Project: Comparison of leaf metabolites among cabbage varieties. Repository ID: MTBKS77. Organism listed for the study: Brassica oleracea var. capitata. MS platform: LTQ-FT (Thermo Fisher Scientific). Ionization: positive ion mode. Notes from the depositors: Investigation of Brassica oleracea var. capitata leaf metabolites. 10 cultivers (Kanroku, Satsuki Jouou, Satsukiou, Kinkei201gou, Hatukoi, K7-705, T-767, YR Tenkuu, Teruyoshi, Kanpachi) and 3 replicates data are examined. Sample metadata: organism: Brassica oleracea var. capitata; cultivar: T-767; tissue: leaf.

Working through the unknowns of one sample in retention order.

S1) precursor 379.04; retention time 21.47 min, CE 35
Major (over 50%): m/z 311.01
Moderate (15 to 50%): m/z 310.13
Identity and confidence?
Reads as inorganic or metal-containing ion. A better scan would help confirm this. Estimated probability 0.78.

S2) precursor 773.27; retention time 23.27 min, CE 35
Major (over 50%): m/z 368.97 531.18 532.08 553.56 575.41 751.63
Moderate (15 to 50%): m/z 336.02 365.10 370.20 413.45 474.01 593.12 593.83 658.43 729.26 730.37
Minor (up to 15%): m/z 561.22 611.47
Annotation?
Best ion formula, uncertain: C34H46NO19+. The selected precursor is its M+1 isotope peak.

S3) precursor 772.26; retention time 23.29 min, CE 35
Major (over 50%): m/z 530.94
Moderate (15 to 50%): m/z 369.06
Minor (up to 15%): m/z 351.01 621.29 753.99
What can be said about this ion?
Best ion formula, uncertain: C34H46NO19+. A better scan would help confirm this.

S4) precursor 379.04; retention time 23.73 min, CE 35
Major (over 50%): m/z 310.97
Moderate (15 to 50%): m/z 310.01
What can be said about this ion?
Reads as inorganic or metal-containing ion. A better scan would help confirm this. Estimated probability 0.78.

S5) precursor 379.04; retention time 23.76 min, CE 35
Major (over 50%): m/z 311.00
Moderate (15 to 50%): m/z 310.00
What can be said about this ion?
Reads as inorganic or metal-containing ion. A better scan would help confirm this. Estimated probability 0.78.

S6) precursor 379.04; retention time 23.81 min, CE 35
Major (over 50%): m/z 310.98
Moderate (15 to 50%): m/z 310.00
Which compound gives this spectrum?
Reads as inorganic or metal-containing ion. A better scan would help confirm this. Estimated probability 0.78.

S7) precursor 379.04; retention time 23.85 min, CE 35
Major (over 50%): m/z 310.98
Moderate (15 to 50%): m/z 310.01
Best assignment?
Reads as inorganic or metal-containing ion. A better scan would help confirm this. Estimated probability 0.78.

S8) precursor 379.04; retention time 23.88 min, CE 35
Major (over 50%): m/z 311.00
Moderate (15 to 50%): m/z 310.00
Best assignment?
Reads as inorganic or metal-containing ion. A better scan would help confirm this. Estimated probability 0.78.

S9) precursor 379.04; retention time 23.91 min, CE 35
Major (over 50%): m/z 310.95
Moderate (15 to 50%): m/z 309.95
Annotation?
Reads as inorganic or metal-containing ion. A better scan would help confirm this. Estimated probability 0.78.

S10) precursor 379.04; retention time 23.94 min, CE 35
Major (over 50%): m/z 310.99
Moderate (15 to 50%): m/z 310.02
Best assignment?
Reads as inorganic or metal-containing ion. A better scan would help confirm this. Estimated probability 0.78.

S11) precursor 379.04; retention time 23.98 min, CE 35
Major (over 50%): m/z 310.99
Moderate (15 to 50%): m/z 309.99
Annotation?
Reads as inorganic or metal-containing ion. A better scan would help confirm this. Estimated probability 0.78.

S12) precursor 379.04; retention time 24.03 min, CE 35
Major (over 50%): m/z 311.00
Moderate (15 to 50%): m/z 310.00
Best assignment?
Reads as inorganic or metal-containing ion. A better scan would help confirm this. Estimated probability 0.78.

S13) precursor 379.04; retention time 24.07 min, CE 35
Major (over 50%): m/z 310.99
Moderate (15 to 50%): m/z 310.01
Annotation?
Reads as inorganic or metal-containing ion. A better scan would help confirm this. Estimated probability 0.78.

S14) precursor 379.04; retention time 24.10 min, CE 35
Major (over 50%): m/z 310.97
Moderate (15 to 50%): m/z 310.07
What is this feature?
Reads as inorganic or metal-containing ion. A better scan would help confirm this. Estimated probability 0.78.

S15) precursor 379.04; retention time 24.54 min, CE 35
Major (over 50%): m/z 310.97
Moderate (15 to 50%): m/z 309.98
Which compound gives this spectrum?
Reads as inorganic or metal-containing ion. A better scan would help confirm this. Estimated probability 0.78.
